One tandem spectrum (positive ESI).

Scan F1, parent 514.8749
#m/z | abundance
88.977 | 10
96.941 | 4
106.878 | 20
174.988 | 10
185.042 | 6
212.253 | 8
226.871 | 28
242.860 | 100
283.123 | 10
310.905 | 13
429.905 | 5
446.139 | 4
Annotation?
Reads as inorganic or metal-containing ion. Confidence 0.65. tR 760 s.

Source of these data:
Source: Komagataella phaffii
Instrument: Orbitrap ID-X
Sample: material: yeast cells; method: reverse phase, positive mode, MSn (MS3) on Orbitrap ID-X
Study: Komagataella phaffii lipids RP IDX
